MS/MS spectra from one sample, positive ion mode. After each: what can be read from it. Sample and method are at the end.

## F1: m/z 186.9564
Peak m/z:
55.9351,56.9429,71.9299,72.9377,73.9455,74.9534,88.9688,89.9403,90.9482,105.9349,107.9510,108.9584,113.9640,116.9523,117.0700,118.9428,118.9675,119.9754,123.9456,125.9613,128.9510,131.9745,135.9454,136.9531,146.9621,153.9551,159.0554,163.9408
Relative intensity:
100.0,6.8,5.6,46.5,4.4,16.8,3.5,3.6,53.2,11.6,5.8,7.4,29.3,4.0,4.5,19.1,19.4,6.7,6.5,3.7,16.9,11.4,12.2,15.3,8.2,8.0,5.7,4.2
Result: Likely inorganic or metal-containing ion. tR 390 s.

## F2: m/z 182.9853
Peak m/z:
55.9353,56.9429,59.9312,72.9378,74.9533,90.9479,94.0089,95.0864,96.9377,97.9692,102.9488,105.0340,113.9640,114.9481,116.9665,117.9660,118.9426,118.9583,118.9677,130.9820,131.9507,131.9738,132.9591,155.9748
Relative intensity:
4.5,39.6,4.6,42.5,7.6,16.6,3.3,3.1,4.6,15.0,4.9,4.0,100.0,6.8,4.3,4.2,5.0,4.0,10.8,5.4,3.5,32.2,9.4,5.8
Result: Likely inorganic or metal-containing ion. tR 390 s.

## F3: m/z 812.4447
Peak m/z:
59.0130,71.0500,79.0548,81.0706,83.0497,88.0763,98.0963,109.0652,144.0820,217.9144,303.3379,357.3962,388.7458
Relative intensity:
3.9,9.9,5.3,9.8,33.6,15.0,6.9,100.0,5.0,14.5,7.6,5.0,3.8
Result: [M+H]+ of C41H65NO15; a weak lead is Midecamycin A3, CCC(=O)OC1CC(=O)OC(C)CC=CC=CC(=O)C(C)CC(CC=O)C(OC2OC(C)C(OC3CC(C)(O)C(OC(=O)CC)C(C)O3)C(N(C)C)C2O)C1OC or something close to it. tR 393 s.
Peak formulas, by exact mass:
m/z 144.0820 C10H10N+
m/z 109.0652 C7H9O+
m/z 98.0963 C6H12N+
m/z 88.0763 C4H10NO+
m/z 83.0497 C5H7O+
m/z 81.0706 C6H9+
m/z 79.0548 C6H7+
m/z 71.0500 C4H7O+

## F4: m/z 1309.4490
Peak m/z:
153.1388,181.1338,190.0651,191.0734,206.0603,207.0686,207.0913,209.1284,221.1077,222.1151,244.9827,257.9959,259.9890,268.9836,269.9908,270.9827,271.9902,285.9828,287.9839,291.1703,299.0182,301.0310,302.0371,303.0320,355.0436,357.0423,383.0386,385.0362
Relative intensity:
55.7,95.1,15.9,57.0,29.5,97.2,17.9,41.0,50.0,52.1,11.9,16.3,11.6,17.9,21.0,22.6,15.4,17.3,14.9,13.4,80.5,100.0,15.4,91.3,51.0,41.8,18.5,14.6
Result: Small ions: 153.1388 C9H17N2+. tR 396 s.

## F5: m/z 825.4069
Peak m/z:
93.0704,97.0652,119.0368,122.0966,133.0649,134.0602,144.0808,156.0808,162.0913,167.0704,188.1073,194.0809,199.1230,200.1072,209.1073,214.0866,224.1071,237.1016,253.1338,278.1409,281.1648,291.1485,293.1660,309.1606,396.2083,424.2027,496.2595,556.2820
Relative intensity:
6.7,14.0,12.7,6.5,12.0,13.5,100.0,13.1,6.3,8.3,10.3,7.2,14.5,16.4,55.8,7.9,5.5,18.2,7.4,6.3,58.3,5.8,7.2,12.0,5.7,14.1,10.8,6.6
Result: Ion C46H57N4O10+, likely [M+H]+ of C46H56N4O10; structure open. tR 401 s.
Peak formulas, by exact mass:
m/z 556.2820 C33H38N3O5+
m/z 496.2595 C31H34N3O3+
m/z 424.2027 C27H26N3O2+
m/z 396.2083 C26H26N3O+
m/z 309.1606 C19H21N2O2+
m/z 293.1660 C19H21N2O+
m/z 281.1648 C18H21N2O+
m/z 253.1338 C16H17N2O+
m/z 224.1071 C15H14NO+
m/z 214.0866 C13H12NO2+
m/z 209.1073 C14H13N2+
m/z 200.1072 C13H14NO+
m/z 199.1230 C13H15N2+
m/z 194.0809 C10H12NO3+
m/z 188.1073 C12H14NO+
m/z 167.0704 C9H11O3+
m/z 162.0913 C10H12NO+
m/z 156.0808 C11H10N+
m/z 144.0808 C10H10N+
m/z 134.0602 C8H8NO+
m/z 133.0649 C9H9O+
m/z 122.0966 C8H12N+
m/z 119.0368 C7H5NO+•
m/z 97.0652 C6H9O+
m/z 93.0704 C7H9+
Candidates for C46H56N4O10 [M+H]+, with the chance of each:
9% CCC(=O)CC1CN(C=O)CCc2c([nH]c3ccccc23)C(C(=O)OC)(c2cc3c(cc2OC)N(C)C2C(O)(C(=O)OC)C(OC(C)=O)C4(CC)C=CCN5CCC32C54)C1
4% Vincristine, CCC1(O)CC2CN(CCc3c([nH]c4ccccc34)C(C(=O)OC)(c3cc4c(cc3OC)N(C=O)C3C(O)(C(=O)OC)C(OC(C)=O)C5(CC)C=CCN6CCC43C65)C2)C1
87% something else

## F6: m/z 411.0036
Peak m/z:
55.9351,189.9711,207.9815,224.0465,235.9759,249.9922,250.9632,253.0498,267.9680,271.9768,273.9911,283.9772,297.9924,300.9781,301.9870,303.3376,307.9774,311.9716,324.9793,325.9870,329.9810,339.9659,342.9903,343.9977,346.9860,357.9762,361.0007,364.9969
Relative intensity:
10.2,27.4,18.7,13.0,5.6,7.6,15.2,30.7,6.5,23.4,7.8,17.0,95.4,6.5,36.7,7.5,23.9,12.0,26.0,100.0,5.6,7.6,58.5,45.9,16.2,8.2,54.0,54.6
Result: Likely iron adduct ion: FeC18H13NO7+. tR 404 s.

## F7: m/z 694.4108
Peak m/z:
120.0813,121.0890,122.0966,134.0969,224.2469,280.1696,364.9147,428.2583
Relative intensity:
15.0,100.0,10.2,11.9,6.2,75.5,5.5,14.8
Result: Candidate ion formulas, none certain: C44H56NO6+, score 0.54; C45H60NOS2+, score 0.44. Under C44H56NO6+: fragment formulas: 428.2583 C29H34NO2+, 280.1696 C19H22NO+, 134.0969 C9H12N+, 122.0966 C8H12N+, 120.0813 C8H10N+. tR 407 s.

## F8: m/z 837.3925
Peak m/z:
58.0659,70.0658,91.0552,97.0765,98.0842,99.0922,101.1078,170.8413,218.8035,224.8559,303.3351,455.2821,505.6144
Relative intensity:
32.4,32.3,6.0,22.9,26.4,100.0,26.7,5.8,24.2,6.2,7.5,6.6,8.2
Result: Ion C43H57N4O13+, likely [M+H]+ of C43H56N4O13; structure open. tR 408 s.
Peak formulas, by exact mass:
m/z 455.2821 C29H35N4O+
m/z 101.1078 C5H13N2+
m/z 99.0922 C5H11N2+
m/z 97.0765 C5H9N2+
m/z 91.0552 C7H7+
m/z 70.0658 C4H8N+
m/z 58.0659 C3H8N+
Candidates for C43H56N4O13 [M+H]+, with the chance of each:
16% COC1C=COC2(C)Oc3c(C)c(O)c4c(O)c(c(C=NN5CCN(C)CC5)c(O)c4c3C2=O)NC(=O)C(C)=CC=CC(C)(O)C(=O)C(C)C(O)C(C)C(OC(C)=O)C1C
84% something else

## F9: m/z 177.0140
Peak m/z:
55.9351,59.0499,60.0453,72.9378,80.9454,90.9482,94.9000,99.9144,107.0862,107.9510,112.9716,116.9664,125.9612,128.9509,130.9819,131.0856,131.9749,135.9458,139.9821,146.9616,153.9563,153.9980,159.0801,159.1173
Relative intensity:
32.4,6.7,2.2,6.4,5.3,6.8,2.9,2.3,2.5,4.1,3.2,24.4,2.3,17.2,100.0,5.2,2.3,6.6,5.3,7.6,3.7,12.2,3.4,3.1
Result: Likely inorganic or metal-containing ion. tR 408 s.

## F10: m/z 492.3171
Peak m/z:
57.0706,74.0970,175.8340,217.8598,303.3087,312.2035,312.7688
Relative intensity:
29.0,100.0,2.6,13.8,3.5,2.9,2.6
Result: Small ions: 74.0970 C4H12N+. Candidate ion formulas, none certain: C24H46NO9+, score 0.13. tR 409 s.

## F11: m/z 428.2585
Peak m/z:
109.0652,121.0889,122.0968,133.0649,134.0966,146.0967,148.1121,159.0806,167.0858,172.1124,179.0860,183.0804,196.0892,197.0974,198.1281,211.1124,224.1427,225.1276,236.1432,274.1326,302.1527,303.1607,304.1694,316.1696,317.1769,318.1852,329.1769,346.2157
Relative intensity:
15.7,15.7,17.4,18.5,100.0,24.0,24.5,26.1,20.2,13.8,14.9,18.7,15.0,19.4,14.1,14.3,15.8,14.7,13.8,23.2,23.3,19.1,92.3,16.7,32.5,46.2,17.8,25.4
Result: The ion is C29H34NO2+. Class: Steroids and steroid derivatives. A better scan would help confirm this. tR 410 s.
Peak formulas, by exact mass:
m/z 318.1852 C22H24NO+
m/z 316.1696 C22H22NO+
m/z 304.1694 C21H22NO+
m/z 236.1432 C17H18N+
m/z 225.1276 C16H17O+
m/z 211.1124 C15H15O+
m/z 198.1281 C14H16N+
m/z 197.0974 C14H13O+
m/z 196.0892 C14H12O+•
m/z 183.0804 C13H11O+
m/z 179.0860 C14H11+
m/z 172.1124 C12H14N+
m/z 167.0858 C13H11+
m/z 159.0806 C11H11O+
m/z 148.1121 C10H14N+
m/z 146.0967 C10H12N+
m/z 134.0966 C9H12N+
m/z 133.0649 C9H9O+
m/z 122.0968 C8H12N+
m/z 121.0889 C8H11N+•
m/z 109.0652 C7H9O+

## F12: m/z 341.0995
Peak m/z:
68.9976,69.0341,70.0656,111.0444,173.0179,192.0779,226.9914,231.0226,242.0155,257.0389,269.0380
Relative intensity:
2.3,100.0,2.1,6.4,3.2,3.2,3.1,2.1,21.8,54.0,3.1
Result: [M+Na]+ of C17H18O6; best candidate, uncertain: Dechlorogriseofulvin, COC1=CC(=O)CC(C)C12Oc1cc(OC)cc(OC)c1C2=O. This ion alone may not settle the call. tR 413 s.
Peak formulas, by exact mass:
m/z 111.0444 C6H7O2+
m/z 69.0341 C4H5O+

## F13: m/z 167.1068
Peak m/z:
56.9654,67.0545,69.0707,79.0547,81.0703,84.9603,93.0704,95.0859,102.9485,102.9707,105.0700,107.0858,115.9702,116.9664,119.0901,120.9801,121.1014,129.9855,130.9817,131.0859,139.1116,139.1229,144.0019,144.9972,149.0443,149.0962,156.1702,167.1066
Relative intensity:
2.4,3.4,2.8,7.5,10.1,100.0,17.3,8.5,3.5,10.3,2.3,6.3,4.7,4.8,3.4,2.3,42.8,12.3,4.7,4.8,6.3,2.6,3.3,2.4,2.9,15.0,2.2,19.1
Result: The ion is C10H15O2+. Much of the strong signal is not assigned to this ion. tR 416 s.

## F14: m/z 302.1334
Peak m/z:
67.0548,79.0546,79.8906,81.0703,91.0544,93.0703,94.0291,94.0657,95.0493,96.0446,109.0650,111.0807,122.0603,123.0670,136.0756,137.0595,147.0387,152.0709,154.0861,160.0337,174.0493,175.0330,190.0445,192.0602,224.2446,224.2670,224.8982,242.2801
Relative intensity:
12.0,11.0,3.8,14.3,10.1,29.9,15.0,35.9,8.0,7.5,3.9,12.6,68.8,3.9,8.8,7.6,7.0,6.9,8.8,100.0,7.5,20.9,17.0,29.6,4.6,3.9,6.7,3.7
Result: Small ions: 154.0861 C8H12NO2+, 152.0709 C8H10NO2+, 136.0756 C8H10NO+, 122.0603 C7H8NO+, 111.0807 C7H11O+, 96.0446 C5H6NO+, 95.0493 C6H7O+, 94.0657 C6H8N+, 94.0291 C5H4NO+, 93.0703 C7H9+, 91.0544 C7H7+, 81.0703 C6H9+, 79.0546 C6H7+, 67.0548 C5H7+. tR 417 s.

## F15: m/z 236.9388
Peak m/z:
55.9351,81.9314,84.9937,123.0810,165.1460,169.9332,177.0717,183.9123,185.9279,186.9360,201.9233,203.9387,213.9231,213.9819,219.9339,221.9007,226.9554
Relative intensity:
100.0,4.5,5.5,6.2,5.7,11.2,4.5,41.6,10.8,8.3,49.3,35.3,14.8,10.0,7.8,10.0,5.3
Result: Likely inorganic or metal-containing ion. tR 418 s.

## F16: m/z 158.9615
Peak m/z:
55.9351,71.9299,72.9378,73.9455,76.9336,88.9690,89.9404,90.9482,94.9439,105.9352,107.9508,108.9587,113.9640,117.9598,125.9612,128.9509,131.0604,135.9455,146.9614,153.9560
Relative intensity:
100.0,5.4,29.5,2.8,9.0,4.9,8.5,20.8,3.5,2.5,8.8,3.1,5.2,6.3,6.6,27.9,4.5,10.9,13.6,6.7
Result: Likely inorganic or metal-containing ion. tR 418 s.

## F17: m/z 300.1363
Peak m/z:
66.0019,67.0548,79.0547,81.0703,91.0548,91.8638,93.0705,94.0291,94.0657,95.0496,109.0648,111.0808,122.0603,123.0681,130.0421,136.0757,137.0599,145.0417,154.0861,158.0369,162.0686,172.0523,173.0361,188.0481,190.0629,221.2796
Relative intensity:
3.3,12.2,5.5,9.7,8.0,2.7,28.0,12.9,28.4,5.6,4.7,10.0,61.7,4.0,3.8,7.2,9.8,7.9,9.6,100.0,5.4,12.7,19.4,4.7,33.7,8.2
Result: Candidate ion formulas, none certain: C14H23NO4P+, score 0.56. Under C14H23NO4P+: fragments: 190.0629 C7H13NO3P+, 188.0481 C7H11NO3P+, 173.0361 C7H10O3P+, 136.0757 C8H10NO+, 122.0603 C7H8NO+, 111.0808 C7H11O+, 109.0648 C7H9O+, 95.0496 C6H7O+, 94.0657 C6H8N+, 94.0291 C5H4NO+, 93.0705 C7H9+, 91.0548 C7H7+, 81.0703 C6H9+, 79.0547 C6H7+, 67.0548 C5H7+. tR 430 s.

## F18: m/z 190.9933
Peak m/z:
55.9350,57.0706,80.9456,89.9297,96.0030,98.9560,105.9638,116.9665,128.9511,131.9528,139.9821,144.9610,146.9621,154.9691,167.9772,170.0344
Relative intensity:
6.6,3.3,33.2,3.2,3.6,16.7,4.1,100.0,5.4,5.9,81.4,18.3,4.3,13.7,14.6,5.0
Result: Likely inorganic or metal-containing ion. tR 434 s.

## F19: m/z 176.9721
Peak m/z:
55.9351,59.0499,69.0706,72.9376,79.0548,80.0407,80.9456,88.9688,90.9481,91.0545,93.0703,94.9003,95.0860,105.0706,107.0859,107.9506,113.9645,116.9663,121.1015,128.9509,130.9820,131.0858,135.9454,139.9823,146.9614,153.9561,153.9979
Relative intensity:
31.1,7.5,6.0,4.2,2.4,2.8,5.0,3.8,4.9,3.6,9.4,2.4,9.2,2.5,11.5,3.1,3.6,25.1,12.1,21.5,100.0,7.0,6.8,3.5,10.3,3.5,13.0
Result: Likely inorganic or metal-containing ion. tR 436 s.

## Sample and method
Instrument: Q Exactive HF
Preparation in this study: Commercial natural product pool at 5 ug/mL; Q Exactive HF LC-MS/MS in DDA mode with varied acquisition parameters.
Run details: dose: 5 ug/mL; method: DDA, NCE 50; material: commercial natural products pool
Title: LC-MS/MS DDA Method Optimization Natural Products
